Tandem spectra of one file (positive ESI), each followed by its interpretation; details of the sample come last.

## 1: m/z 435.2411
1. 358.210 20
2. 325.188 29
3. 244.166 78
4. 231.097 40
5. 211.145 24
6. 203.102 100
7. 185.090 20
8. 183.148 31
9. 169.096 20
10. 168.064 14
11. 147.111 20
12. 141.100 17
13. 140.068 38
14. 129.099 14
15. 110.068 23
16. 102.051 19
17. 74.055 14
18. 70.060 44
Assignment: Reads as magnesium adduct ion (MgC15H38N3O8Na+). (p = 0.59). RT = 179 s

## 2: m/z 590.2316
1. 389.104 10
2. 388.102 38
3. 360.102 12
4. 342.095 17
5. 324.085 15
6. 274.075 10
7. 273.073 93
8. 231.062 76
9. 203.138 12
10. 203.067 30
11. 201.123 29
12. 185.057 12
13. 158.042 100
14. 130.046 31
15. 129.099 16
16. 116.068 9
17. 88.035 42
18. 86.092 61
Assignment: Ion C23H36N5O13+, likely [M+H]+ of C23H35N5O13; structure open. Likely class: Carboxylic acids and derivatives. This scan alone may not settle the call. (p = 0.92). RT = 194 s.
Chance of each structure for C23H35N5O13 [M+H]+: 0.17 CCC(C)C(NC(=O)C(CC(=O)O)NC(=O)C(CC(=O)O)NC(=O)C(CC(=O)O)NC(C)=O)C(=O)NC(C)C(=O)O (in silico) | 0.83 none of these
Annotated peaks: m/z 185.057 C7H9N2O4+ | m/z 201.123 C9H17N2O3+ | m/z 203.067 C7H11N2O5+ | m/z 203.138 C9H19N2O3+ | m/z 231.062 C8H11N2O6+ | m/z 273.073 C10H13N2O7+ | m/z 342.095 C15H18O9+• | m/z 360.102 C13H18N3O9+ | m/z 388.102 C16H20O11+•

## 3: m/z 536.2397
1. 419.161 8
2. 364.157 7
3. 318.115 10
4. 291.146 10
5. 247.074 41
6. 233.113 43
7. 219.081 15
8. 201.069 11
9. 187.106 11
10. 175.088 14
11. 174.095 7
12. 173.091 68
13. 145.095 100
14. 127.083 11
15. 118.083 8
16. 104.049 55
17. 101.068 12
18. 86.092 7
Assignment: Ion formula probably C21H38N5O9S+. (p = 0.50). RT = 195 s.
Annotated peaks: m/z 104.049 C7H6N+ | m/z 175.088 C10H11N2O+ | m/z 233.113 C9H17N2O5+ | m/z 291.146 C14H19N4O3+ | m/z 364.157 C19H26NO4S+ | m/z 419.161 C16H27N4O7S+

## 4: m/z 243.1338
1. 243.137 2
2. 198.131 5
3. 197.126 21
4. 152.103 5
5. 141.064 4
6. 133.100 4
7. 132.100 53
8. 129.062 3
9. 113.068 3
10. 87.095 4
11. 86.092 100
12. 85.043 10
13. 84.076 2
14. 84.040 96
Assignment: Ion formula probably C11H19N2O4+. This scan alone may not settle the call. Some main peaks are unassigned, so the spectrum may be mixed. RT = 199 s

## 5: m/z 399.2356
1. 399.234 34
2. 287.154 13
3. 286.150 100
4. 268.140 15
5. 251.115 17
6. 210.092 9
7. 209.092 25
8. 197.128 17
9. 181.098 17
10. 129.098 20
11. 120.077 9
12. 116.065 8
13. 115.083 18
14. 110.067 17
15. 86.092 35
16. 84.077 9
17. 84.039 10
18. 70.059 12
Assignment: Ion C17H31N6O5+, likely [M+H]+ of C17H30N6O5; structure open. This scan alone may not settle the call. (p = 0.72). RT = 185 s.
Annotated peaks: m/z 181.098 C9H13N2O2+ | m/z 197.128 C10H17N2O2+ | m/z 209.092 C10H13N2O3+ | m/z 210.092 C14H12NO+ | m/z 268.140 C11H18N5O3+ | m/z 286.150 C11H20N5O4+ | m/z 399.234 C17H31N6O5+ (precursor)

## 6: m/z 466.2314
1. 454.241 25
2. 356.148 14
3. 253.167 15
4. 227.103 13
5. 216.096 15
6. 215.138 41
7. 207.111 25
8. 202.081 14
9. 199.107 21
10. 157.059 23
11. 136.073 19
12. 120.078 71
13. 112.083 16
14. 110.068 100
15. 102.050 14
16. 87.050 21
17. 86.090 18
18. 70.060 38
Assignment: Ion formula probably C21H32N5O7+. This scan alone may not settle the call. RT = 204 s

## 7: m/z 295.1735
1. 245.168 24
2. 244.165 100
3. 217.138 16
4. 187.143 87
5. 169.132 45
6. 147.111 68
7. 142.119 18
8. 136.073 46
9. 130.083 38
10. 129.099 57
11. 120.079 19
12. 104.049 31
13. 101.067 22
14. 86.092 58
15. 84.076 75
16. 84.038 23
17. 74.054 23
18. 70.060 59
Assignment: Not annotated. RT = 178 s

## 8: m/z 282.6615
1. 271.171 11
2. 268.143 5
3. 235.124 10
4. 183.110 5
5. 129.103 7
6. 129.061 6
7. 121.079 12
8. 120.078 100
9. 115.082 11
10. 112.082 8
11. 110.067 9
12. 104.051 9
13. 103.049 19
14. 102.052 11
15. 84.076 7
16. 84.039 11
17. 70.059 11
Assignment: No annotation. RT = 195 s

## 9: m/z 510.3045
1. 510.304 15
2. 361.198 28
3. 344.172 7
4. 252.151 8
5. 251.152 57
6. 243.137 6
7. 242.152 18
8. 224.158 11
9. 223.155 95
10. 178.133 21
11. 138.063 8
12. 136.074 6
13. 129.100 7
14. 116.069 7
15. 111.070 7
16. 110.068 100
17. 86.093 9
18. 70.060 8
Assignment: Ion C23H40N7O6+, likely [M+H]+ of C23H39N7O6; structure open. (p = 0.73). RT = 205 s.
Annotated peaks: m/z 178.133 C10H16N3+ | m/z 243.137 C16H19O2+ | m/z 361.198 C17H25N6O3+ | m/z 510.304 C23H40N7O6+ (precursor)

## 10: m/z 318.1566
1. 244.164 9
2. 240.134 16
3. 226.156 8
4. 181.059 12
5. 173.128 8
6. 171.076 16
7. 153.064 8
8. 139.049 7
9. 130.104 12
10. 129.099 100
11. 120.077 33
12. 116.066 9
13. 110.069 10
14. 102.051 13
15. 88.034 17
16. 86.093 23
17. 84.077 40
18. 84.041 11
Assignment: By mass alone: 171.076 C7H11N2O3+, 139.049 C6H7N2O2+. RT = 190 s

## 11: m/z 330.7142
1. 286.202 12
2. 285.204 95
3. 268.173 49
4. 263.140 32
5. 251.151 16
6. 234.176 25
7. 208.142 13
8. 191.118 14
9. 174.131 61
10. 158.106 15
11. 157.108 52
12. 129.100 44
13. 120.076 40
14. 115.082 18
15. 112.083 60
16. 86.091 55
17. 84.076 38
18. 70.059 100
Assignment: No annotation. RT = 206 s

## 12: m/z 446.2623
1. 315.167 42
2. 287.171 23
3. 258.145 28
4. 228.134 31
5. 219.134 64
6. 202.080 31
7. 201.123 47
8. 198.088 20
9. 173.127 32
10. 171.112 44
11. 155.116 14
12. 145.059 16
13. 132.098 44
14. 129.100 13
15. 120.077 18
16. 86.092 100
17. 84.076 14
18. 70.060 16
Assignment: Ion formula probably C19H36N5O7+. (p = 0.69). RT = 195 s.
Annotated peaks: m/z 198.088 C8H12N3O3+ | m/z 201.123 C9H17N2O3+ | m/z 219.134 C9H19N2O4+ | m/z 228.134 C10H18N3O3+ | m/z 258.145 C11H20N3O4+ | m/z 287.171 C12H23N4O4+ | m/z 315.167 C13H23N4O5+

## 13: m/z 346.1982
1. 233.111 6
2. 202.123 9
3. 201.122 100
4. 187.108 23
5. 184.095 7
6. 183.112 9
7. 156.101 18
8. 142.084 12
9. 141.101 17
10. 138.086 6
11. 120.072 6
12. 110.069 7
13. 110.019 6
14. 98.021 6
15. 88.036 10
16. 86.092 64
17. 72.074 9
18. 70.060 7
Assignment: Ion C15H28N3O6+, likely [M+H]+ of C15H27N3O6; structure open. (p = 0.97). RT = 197 s.
Chance of each structure for C15H27N3O6 [M+H]+: 0.15 Asp-Ile-Val, CCC(C)C(NC(=O)C(N)CC(=O)O)C(=O)NC(C(=O)O)C(C)C | 0.12 Asp-Leu-Val, CC(C)CC(NC(=O)C(N)CC(=O)O)C(=O)NC(C(=O)O)C(C)C | 0.73 none of these
Annotated peaks: m/z 183.112 C9H15N2O2+ | m/z 187.108 C8H15N2O3+ | m/z 201.122 C9H17N2O3+

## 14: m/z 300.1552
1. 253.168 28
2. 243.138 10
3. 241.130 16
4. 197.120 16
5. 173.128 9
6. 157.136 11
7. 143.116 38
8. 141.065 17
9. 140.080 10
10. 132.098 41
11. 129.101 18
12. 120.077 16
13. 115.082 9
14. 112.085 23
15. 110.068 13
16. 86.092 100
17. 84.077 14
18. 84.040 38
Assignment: Ion formula probably C13H22N3O5+. The call may need more than this one scan. Some main peaks are unassigned, so the spectrum may be mixed. RT = 193 s

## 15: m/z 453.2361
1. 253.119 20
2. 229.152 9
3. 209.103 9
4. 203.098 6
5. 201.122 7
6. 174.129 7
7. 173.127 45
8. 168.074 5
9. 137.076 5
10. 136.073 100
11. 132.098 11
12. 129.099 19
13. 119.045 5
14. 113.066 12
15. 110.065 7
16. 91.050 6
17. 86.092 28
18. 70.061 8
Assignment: [M+H]+ of C21H32N4O7; a weak lead is CC(C)CC(NC(=O)C(N)CO)C(=O)NC(Cc1ccc(O)cc1)C(=O)NC(C)C(=O)O or something close to it. (p = 0.52). RT = 194 s.
Chance of each structure for C21H32N4O7 [M+H]+: 0.20 CC(C)CC(NC(=O)C(N)CO)C(=O)NC(Cc1ccc(O)cc1)C(=O)NC(C)C(=O)O | 0.05 CCC(C)C(NC(=O)C(N)CO)C(=O)NC(Cc1ccc(O)cc1)C(=O)NC(C)C(=O)O (in silico) | 0.75 none of these
Annotated peaks: m/z 91.050 C2H7N2O2+ | m/z 119.045 C3H7N2O3+ | m/z 209.103 C9H13N4O2+ | m/z 253.119 C12H17N2O4+

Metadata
Species: Homo sapiens
Mass spectrometer: maXis
Run details: material: sputum; method: Bruker maXis Impact II, C18 reversed-phase LC-MS/MS; clinical group: cystic fibrosis; extract: ethyl acetate and methanol
Study: Longitudinal CF Sputum Samples
Keywords: Cystic Fibrosis
